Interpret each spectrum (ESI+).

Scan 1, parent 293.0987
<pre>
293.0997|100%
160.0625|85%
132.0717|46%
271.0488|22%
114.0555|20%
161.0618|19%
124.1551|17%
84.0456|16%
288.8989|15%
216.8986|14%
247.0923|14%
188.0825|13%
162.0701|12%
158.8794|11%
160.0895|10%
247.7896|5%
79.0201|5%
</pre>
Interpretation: Ion C10H17N2O8+, likely [M+H]+ of C10H16N2O8; structure open. It comes off at 51 s.

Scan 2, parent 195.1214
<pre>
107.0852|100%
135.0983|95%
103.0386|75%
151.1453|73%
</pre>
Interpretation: Tentative composition C8H19O5+. Another ion of the same compound would help confirm this. It comes off at 73 s.

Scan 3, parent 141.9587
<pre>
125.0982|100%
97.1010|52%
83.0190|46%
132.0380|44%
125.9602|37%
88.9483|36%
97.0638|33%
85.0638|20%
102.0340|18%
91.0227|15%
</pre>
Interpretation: No confident formula. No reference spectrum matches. It comes off at 101 s.

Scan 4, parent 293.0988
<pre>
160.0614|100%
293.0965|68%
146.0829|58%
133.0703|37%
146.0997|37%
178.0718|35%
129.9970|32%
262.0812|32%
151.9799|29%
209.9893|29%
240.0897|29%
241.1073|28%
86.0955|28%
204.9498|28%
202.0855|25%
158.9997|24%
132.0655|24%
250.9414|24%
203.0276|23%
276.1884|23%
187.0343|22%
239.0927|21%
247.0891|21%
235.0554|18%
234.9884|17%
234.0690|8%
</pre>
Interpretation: Tentatively EDTA, O=C(O)CN(CCN(CC(=O)O)CC(=O)O)CC(=O)O (C10H16N2O8, [M+H]+). It comes off at 118 s.

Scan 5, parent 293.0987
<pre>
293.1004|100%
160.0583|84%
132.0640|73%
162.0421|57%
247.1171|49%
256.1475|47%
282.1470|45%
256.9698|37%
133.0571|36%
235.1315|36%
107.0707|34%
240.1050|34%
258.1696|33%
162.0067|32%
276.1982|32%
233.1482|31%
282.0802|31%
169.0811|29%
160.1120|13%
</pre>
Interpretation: Small ions: 107.0707 C4H11O3+. No confident formula. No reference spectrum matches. It comes off at 154 s.

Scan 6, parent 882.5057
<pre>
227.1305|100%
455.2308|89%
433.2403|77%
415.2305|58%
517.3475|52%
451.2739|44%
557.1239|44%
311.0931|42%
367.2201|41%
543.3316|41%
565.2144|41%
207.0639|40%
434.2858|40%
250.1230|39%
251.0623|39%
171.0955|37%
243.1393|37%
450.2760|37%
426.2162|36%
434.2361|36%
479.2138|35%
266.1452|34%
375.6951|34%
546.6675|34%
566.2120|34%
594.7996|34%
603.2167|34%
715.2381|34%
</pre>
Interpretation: Tentative composition C42H76NO18+. It comes off at 269 s.
Peak assignments: 603.2167 C23H39O18+ | 565.2144 C24H37O15+ | 479.2138 C21H35O12+ | 455.2308 C26H33NO6+• | 434.2858 C32H36N+ | 434.2361 C20H36NO9+ | 426.2162 C29H30O3+• | 415.2305 C21H35O8+ | 250.1230 C17H16NO+ | 243.1393 C16H19O2+ | 227.1305 C15H17NO+• | 207.0639 C11H11O4+

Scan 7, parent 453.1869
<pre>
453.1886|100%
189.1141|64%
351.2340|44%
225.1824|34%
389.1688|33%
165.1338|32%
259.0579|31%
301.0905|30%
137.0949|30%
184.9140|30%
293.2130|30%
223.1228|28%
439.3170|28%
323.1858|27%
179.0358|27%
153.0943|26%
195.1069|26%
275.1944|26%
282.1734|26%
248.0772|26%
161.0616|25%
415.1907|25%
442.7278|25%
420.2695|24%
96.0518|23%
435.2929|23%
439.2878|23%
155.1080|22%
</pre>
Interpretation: Tentative composition C24H30NaO7+. Another ion of the same compound would help confirm this. Some main peaks are unassigned, so the spectrum may be mixed. It comes off at 317 s.

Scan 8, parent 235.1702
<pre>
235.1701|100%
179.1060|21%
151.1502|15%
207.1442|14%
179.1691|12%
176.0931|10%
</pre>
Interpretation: Ion formula C15H23O2+; adduct and structure open. This scan alone may not settle the call. It comes off at 366 s.

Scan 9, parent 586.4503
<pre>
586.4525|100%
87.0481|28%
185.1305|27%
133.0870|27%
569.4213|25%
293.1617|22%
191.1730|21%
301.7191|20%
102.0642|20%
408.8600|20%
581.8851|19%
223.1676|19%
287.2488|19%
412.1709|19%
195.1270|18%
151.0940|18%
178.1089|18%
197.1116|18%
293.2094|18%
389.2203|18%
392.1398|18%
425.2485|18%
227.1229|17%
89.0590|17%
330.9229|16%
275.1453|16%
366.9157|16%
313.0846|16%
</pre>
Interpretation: Tentative composition C29H64NO10+. This spectrum alone may not be enough to confirm it. Some main peaks are unassigned, so the spectrum may be mixed. It comes off at 389 s.

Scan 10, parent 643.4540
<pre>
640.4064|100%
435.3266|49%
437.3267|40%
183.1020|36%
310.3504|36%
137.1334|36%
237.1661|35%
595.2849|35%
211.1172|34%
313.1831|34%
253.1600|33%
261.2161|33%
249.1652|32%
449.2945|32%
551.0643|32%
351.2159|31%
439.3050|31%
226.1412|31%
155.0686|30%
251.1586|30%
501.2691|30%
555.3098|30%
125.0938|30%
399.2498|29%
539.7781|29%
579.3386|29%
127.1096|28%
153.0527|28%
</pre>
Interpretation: Small ions: 137.1334 C10H17+. No confident formula. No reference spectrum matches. It comes off at 399 s.

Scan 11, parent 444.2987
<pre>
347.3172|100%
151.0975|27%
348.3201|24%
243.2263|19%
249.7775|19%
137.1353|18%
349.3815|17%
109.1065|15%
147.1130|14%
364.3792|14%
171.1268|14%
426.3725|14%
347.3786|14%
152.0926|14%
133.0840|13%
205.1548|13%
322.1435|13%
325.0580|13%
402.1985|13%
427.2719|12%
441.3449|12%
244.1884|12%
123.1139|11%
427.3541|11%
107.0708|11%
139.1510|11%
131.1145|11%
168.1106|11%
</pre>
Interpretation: Tentative composition C20H46NO7S+. It comes off at 423 s.

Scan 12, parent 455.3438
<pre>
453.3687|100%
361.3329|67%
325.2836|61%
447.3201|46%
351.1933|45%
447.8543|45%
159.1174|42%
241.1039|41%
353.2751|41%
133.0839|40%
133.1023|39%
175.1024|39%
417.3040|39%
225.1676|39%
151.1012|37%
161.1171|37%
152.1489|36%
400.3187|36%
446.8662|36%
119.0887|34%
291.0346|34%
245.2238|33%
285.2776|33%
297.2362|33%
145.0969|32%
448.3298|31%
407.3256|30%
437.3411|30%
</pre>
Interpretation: Small ions: 159.1174 C12H15+, 133.1023 C10H13+. No confident formula. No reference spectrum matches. It comes off at 446 s.

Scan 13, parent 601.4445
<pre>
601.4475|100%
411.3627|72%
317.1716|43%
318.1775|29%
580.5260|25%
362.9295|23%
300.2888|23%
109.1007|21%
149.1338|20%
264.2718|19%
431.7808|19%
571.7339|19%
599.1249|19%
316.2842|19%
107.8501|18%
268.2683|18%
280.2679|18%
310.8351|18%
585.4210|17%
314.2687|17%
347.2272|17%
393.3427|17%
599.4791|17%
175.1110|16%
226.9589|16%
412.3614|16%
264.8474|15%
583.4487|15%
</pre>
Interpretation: Tentative composition C37H61O6+. Some main peaks are unassigned, so the spectrum may be mixed. It comes off at 575 s.

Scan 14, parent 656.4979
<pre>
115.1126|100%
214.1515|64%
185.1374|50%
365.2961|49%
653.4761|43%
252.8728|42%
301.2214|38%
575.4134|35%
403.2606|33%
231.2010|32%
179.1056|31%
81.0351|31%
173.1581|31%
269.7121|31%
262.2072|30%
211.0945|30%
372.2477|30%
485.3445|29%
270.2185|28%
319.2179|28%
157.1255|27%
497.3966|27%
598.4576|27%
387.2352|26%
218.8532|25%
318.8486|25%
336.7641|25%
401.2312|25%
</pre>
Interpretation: Small ions: 115.1126 C7H15O+. No confident formula. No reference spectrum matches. It comes off at 579 s.

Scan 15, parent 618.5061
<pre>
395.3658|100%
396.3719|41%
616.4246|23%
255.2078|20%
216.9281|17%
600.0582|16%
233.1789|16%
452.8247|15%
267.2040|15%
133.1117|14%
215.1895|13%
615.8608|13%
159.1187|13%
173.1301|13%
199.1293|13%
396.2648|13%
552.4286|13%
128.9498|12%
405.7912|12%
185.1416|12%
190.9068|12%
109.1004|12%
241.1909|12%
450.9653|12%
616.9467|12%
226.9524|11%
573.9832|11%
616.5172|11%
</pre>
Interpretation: Ion formula C38H68NO5+; adduct and structure open. This scan alone may not settle the call. Some main peaks are unassigned, so the spectrum may be mixed. It comes off at 587 s.

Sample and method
Source given for the study: Homo sapiens
Instrument: maXis
Preparation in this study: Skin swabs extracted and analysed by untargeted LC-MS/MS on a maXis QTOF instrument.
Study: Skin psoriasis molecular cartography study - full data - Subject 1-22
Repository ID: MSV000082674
